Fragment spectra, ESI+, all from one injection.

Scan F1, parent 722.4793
85.1014|9.6 [C6H13+]
89.0599|40.0
124.9377|12.3
133.0861|29.0
167.9800|32.1
184.0735|19.6 [C5H15NO4P+]
247.2062|11.5 [C17H27O+]
291.2318|14.2 [C19H31O2+]
401.2064|15.8
722.4723|100.0 [C40H69NO8P+ (precursor)]
Assignment: Ion formula probably C40H69NO8P+. A better scan would help confirm this. Observed at 5.3 min.
Ranked candidates for C40H68NO8P [M+H]+: 0.08 CCCC=CC=CCCC=CCCCCC(=O)OCC(COC(=O)CCC=CCCCC=CCC=CCCC)OP(=O)([O-])OCC[N+](C)(C)C; 0.92 not listed

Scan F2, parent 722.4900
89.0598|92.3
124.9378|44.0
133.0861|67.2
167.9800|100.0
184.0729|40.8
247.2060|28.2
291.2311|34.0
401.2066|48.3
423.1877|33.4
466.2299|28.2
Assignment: By mass alone: 89.0598 C4H9O2+. Observed at 5.3 min.

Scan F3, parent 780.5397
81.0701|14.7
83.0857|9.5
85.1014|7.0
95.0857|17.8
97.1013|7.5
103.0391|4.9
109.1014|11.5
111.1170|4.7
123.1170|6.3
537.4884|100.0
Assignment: By mass alone: 123.1170 C9H15+, 109.1014 C8H13+, 97.1013 C7H13+, 95.0857 C7H11+, 85.1014 C6H13+, 83.0857 C6H11+, 81.0701 C6H9+. Observed at 5.3 min.

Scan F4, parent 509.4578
81.0702|39.4 [C6H9+]
83.0858|18.9 [C6H11+]
85.1014|18.9 [C6H13+]
95.0857|48.8 [C7H11+]
97.1013|23.3 [C7H13+]
109.1014|29.8 [C8H13+]
111.1170|15.7 [C8H15+]
123.1170|18.4 [C9H15+]
137.1326|9.4 [C10H17+]
509.4572|100.0 [C32H61O4+ (precursor)]
Assignment: Ion formula probably C32H61O4+. May be an in-source fragment. Observed at 5.4 min.

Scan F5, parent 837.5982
81.0702|17.7 [C6H9+]
83.0858|11.5 [C6H11+]
84.0810|12.8 [C5H10N+]
85.1013|8.6 [C6H13+]
95.0856|22.4 [C7H11+]
97.1013|7.2 [C7H13+]
109.1014|13.1 [C8H13+]
123.1168|7.6 [C9H15+]
301.1155|24.2
537.4885|100.0
Assignment: Ion C43H86N2O11P+, likely [M+H]+ of C43H85N2O11P; structure open. Class: Glycerophospholipids. Observed at 5.4 min.
Ranked candidates for C43H85N2O11P [M+H]+: 0.17 CCCCCCCCCCCCCCCC(=O)OC(COC(=O)CCCCCCCCCCCCCC)COP(=O)(O)OCC(O)COC(=O)C(N)CCCCN; 0.06 CCCCCCCCCCCCCCCC(=O)OCC(COP(=O)(O)OCC(O)COC(=O)C(N)CCCCN)OC(=O)CCCCCCCCCCCCCC (in silico); 0.77 not listed

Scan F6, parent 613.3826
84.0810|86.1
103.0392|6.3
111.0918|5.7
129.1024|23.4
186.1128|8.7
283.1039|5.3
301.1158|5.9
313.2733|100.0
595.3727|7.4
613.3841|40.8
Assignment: By mass alone: 111.0918 C6H11N2+, 103.0392 C4H7O3+, 84.0810 C5H10N+. Tentative formulas, best first: C30H53N4O9+ 0.08. Observed at 5.4 min.

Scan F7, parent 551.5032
81.0701|38.7 [C6H9+]
83.0857|26.2 [C6H11+]
85.1013|16.7 [C6H13+]
95.0856|50.9 [C7H11+]
97.1012|22.6 [C7H13+]
109.1013|31.5 [C8H13+]
111.1169|11.2 [C8H15+]
123.1169|17.7 [C9H15+]
137.1326|9.1 [C10H17+]
551.5035|100.0 [C35H67O4+ (precursor)]
Assignment: Ion formula probably C35H67O4+. Class: Glycerolipids. Observed at 5.4 min.

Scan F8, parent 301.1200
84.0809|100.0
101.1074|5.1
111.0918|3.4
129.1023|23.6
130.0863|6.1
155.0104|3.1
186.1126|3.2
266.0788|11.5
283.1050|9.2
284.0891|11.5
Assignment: By mass alone: 101.1074 C5H13N2+, 84.0809 C5H10N+. Observed at 5.4 min.

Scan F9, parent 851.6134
81.0701|17.3 [C6H9+]
83.0857|11.8 [C6H11+]
84.0809|13.3 [C5H10N+]
85.1014|6.8 [C6H13+]
95.0856|25.6 [C7H11+]
97.1013|12.6 [C7H13+]
109.1013|15.0 [C8H13+]
123.1168|8.0 [C9H15+]
301.1158|22.9
551.5038|100.0
Assignment: [M+H]+ of C44H87N2O11P; a weak lead is CCCCCCCCCCCCCCCCC(=O)OCC(COP(=O)(O)OCC(O)COC(=O)C(N)CCCCN)OC(=O)CCCCCCCCCCCCCC or something close to it. Observed at 5.5 min.
Ranked candidates for C44H87N2O11P [M+H]+: 0.29 CCC(C)CCCCCCCCCCCCC(=O)OCC(COP(=O)(O)OCC(O)COC(=O)C(N)CCCCN)OC(=O)CCCCCCCCCCC(C)CC; 0.17 CCCCCCCCCCCCCCCC(=O)OCC(COP(=O)(O)OCC(O)COC(=O)C(N)CCCCN)OC(=O)CCCCCCCCCCCCCCC; 0.13 CCCCCCCCCCCCCCCCC(=O)OCC(COP(=O)(O)OCC(O)COC(=O)C(N)CCCCN)OC(=O)CCCCCCCCCCCCCC; 0.41 not listed

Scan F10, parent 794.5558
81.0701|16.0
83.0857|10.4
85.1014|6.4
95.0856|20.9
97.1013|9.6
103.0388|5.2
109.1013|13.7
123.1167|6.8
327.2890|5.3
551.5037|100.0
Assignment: By mass alone: 123.1167 C9H15+, 109.1013 C8H13+, 103.0388 C4H7O3+, 97.1013 C7H13+, 95.0856 C7H11+, 85.1014 C6H13+, 83.0857 C6H11+, 81.0701 C6H9+. Observed at 5.5 min.

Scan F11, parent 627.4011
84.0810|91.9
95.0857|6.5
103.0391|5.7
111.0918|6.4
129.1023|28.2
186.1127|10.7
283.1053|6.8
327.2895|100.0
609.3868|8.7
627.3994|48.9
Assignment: Tentative formulas, best first: C36H55N2O7+ 0.68. If C36H55N2O7+: fragment formulas: 327.2895 C20H39O3+, 186.1127 C9H16NO3+, 129.1023 C6H13N2O+, 111.0918 C6H11N2+, 103.0391 C4H7O3+, 95.0857 C7H11+, 84.0810 C5H10N+. Observed at 5.5 min.

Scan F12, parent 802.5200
103.0390|8.0 [C4H7O3+]
120.9663|3.9
168.0634|13.4 [C6H11NNaO3+]
176.9925|3.6
186.0741|3.4
195.0032|3.4
248.0297|33.2 [C6H12NNaO6P+]
266.0400|100.0 [C6H14NNaO7P+]
537.4877|5.4
802.5131|4.2 [C40H78NNaO11P+ (precursor)]
Assignment: Ion formula probably C40H78NNaO11P+. Observed at 5.6 min.
Ranked candidates for C40H78NO11P [M+Na]+: 0.16 CCCCCCCCCCCCCCCC(=O)OC(COC(=O)CCCCCCCCCCCCCC)COP(=O)(O)OCC(O)COC(=O)C(C)N (in silico); 0.84 not listed

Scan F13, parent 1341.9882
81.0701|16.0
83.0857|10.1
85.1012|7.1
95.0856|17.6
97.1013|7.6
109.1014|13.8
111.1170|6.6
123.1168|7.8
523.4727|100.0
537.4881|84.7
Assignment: By mass alone: 123.1168 C9H15+, 111.1170 C8H15+, 109.1014 C8H13+, 97.1013 C7H13+, 95.0856 C7H11+, 85.1012 C6H13+, 83.0857 C6H11+, 81.0701 C6H9+. Observed at 5.6 min.

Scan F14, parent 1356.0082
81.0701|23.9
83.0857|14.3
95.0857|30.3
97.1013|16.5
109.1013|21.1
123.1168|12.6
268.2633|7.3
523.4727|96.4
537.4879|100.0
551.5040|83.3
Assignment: Ion formula C72H145N2O16P2+; adduct and structure open. Another ion of the same compound would help confirm this. Some main peaks are unassigned, so the spectrum may be mixed. Observed at 5.6 min.

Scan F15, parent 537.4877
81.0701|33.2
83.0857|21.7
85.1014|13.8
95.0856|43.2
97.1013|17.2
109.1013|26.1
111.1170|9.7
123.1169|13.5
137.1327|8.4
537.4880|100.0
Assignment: Tentative formulas, best first: C34H65O4+ 0.79. If C34H65O4+: fragment formulas: 137.1327 C10H17+, 123.1169 C9H15+, 111.1170 C8H15+, 109.1013 C8H13+, 97.1013 C7H13+, 95.0856 C7H11+, 85.1014 C6H13+, 83.0857 C6H11+, 81.0701 C6H9+. Observed at 5.6 min.

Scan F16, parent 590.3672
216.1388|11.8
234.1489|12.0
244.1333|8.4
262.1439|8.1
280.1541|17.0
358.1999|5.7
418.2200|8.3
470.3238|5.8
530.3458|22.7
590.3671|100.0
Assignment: Losses from the precursor: C2H4O2 to 530.3458. Tentative formulas, best first: C26H57NO11P+ 0.47; C31H53NNaO8+ 0.18. Observed at 5.6 min.

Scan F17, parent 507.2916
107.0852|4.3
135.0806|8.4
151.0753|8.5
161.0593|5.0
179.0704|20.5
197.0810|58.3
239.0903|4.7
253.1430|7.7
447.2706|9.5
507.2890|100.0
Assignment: Losses from the precursor: C2H4O2 to 447.2706. By mass alone: 107.0852 C8H11+. Observed at 5.6 min.

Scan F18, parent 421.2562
125.0598|6.1 [C7H9O2+]
135.0441|2.2 [C8H7O2+]
153.0548|11.5 [C8H9O3+]
171.0653|45.1 [C8H11O4+]
227.1283|7.1 [C12H19O4+]
249.1094|2.2 [C12H18NaO4+]
309.1306|5.3 [C14H22NaO6+]
361.2350|6.6 [C20H34NaO4+ (loss of C2H4O2)]
421.2565|100.0 [C22H38NaO6+ (precursor)]
Assignment: Ion C22H38NaO6+, likely [M+Na]+ of C22H38O6; structure open. Observed at 5.7 min.

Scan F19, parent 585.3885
153.0551|3.7
171.0655|16.0 [C8H11O4+]
205.1699|13.5 [C13H21N2+]
309.1311|2.9
317.1867|13.4
332.1836|4.5 [C17H27NNaO4+]
335.1946|16.0 [C16H28N2NaO4+]
361.2338|4.9
421.2566|100.0
585.3899|48.7 [C32H54N2NaO6+ (precursor)]
Assignment: Ion formula probably C32H54N2NaO6+. Another ion of the same compound would help confirm this. Observed at 5.7 min.

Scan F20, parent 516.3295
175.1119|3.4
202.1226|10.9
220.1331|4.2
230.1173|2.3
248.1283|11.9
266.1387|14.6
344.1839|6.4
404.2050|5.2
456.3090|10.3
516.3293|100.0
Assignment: Losses from the precursor: C2H4O2 to 456.3090. Tentative formulas, best first: C23H51NO9P+ 0.25. Observed at 5.7 min.

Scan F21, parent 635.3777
161.0962|9.1 [C11H13O+]
177.0909|9.7 [C11H13O2+]
187.0754|15.3 [C12H11O2+]
205.0860|37.9 [C12H13O3+]
209.0807|23.0 [C11H13O4+]
233.0811|21.3 [C13H13O4+]
251.0916|87.3 [C13H15O5+]
269.1014|24.3
575.3552|14.7 [C31H52NaO8+ (loss of C2H4O2)]
635.3764|100.0 [C33H56NaO10+ (precursor)]
Assignment: Ion formula probably C33H56NaO10+. A better scan would help confirm this. Observed at 5.8 min.

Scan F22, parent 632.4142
216.1390|4.5 [C14H18NO+]
244.1347|6.1 [C15H18NO2+]
262.1443|4.9 [C15H20NO3+]
266.1389|8.2 [C14H20NO4+]
293.1720|16.3 [C15H26NaO4+]
308.1491|4.9
460.2668|6.7 [C24H39NNaO6+]
516.3280|4.9 [C28H47NNaO6+]
572.3925|14.3 [C32H55NNaO6+ (loss of C2H4O2)]
632.4134|100.0 [C34H59NNaO8+ (precursor)]
Assignment: Ion formula probably C34H59NNaO8+. Observed at 5.8 min.

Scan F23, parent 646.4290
207.1381|7.3 [C13H19O2+]
216.1387|4.0 [C14H18NO+]
234.1490|20.5 [C14H20NO2+]
262.1438|6.2 [C15H20NO3+]
280.1548|10.7 [C15H22NO4+]
362.1564|4.0 [C17H25NNaO6+]
474.2836|7.2 [C25H41NNaO6+]
534.3057|5.3 [C27H45NNaO8+]
586.4088|11.7 [C33H57NNaO6+ (loss of C2H4O2)]
646.4294|100.0 [C35H61NNaO8+ (precursor)]
Assignment: Ion C35H61NNaO8+, likely [M+Na]+ of C35H61NO8; structure open. A better scan would help confirm this. Observed at 5.8 min.

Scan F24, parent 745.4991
195.0030|100.0 [C3H9NaO6P+]
249.1608|7.5
277.1547|30.2 [C11H27NaO4P+]
379.2232|8.4
551.3735|6.7 [C28H56O8P+]
551.5007|7.1
642.4299|6.3
663.4927|33.7
685.4758|78.7 [C36H71NaO8P+ (loss of C2H4O2)]
745.5008|83.7 [C38H75NaO10P+ (precursor)]
Assignment: Ion formula probably C38H75NaO10P+. Observed at 5.8 min.

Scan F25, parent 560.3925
163.1119|5.1 [C11H15O+]
190.1228|8.2 [C12H16NO+]
208.1333|6.1 [C12H18NO2+]
236.1282|8.1 [C13H18NO3+]
254.1388|18.4 [C13H20NO4+]
305.1719|9.1 [C16H26NaO4+]
388.2461|16.8 [C21H35NNaO4+]
448.2675|9.1 [C23H39NNaO6+]
500.3713|21.0 [C29H51NNaO4+ (loss of C2H4O2)]
560.3926|100.0 [C31H55NNaO6+ (precursor)]
Assignment: Ion formula probably C31H55NNaO6+. Observed at 5.9 min.

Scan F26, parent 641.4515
171.0655|3.1
289.1911|3.4
293.1709|6.4 [C12H25N2O6+]
302.2086|3.5
317.1846|3.9
335.1982|7.7
365.1942|10.3
477.3188|100.0
641.4512|67.6 [C36H62N2NaO6+ (precursor)]
Assignment: Ion formula probably C36H62N2NaO6+. Another ion of the same compound would help confirm this. Observed at 5.9 min.

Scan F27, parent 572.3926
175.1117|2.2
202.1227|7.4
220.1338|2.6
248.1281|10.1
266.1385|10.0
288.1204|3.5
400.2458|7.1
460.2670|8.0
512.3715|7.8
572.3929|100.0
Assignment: Losses from the precursor: C2H4O2 to 512.3715. Tentative formulas, best first: C27H59NO9P+ 0.25. Observed at 5.9 min.

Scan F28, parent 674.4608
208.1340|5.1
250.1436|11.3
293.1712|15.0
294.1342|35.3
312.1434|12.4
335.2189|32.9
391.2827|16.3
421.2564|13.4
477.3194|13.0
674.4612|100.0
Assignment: Tentative formulas, best first: C37H65NNaO8+ 0.18. Observed at 6.0 min.

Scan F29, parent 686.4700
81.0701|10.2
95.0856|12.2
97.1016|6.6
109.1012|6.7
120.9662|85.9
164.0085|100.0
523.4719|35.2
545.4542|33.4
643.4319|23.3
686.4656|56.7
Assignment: By mass alone: 109.1012 C8H13+, 97.1016 C7H13+, 95.0856 C7H11+, 81.0701 C6H9+. Observed at 6.0 min.

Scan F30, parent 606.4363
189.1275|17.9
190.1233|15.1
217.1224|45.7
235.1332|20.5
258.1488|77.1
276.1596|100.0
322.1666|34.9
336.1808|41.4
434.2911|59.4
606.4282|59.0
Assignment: Tentative formulas, best first: C35H60NO7+ 0.65. If C35H60NO7+: fragments: 434.2911 C25H40NO5+, 336.1808 C18H26NO5+, 322.1666 C17H24NO5+, 276.1596 C16H22NO3+, 258.1488 C16H20NO2+, 235.1332 C14H19O3+, 217.1224 C14H17O2+, 190.1233 C12H16NO+, 189.1275 C13H17O+. Observed at 6.1 min.

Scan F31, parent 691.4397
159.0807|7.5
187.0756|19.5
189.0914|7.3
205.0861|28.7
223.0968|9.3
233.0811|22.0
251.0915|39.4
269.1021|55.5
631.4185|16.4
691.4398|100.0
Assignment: Losses from the precursor: C2H4O2 to 631.4185. Tentative formulas, best first: C39H63O10+ 0.11. Observed at 6.1 min.

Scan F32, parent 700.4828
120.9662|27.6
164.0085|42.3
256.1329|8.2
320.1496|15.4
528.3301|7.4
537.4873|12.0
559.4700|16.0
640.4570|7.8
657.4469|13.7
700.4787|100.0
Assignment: Not annotated. Observed at 6.1 min.

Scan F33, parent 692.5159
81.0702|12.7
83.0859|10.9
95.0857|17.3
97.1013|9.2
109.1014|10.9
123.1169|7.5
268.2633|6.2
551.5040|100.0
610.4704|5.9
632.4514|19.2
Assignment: By mass alone: 123.1169 C9H15+, 109.1014 C8H13+, 97.1013 C7H13+, 95.0857 C7H11+, 83.0859 C6H11+, 81.0702 C6H9+. Tentative formulas, best first: C37H74NO8S+ 0.11. Observed at 6.2 min.

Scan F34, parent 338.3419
81.0701|28.2 [C6H9+]
83.0857|49.0 [C6H11+]
95.0856|30.9 [C7H11+]
97.1013|46.0 [C7H13+]
111.1169|24.1 [C8H15+]
121.1013|22.3 [C9H13+]
135.1169|25.5 [C10H15+]
303.3044|28.8 [C22H39+ (loss of H2O + NH3)]
321.3154|30.3 [C22H41O+ (loss of NH3)]
338.3419|100.0 [C22H44NO+ (precursor)]
Assignment: Ion C22H44NO+, likely [M+H]+ of C22H43NO; structure open. Observed at 6.2 min.

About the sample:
Source: Bacillus subtilis
MS platform: Q Exactive
Preparation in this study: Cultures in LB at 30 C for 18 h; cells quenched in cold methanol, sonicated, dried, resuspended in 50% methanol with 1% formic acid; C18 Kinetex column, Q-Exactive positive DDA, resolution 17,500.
Sample metadata: medium: LB
Title: Bacilus subtilis fungus interaction II
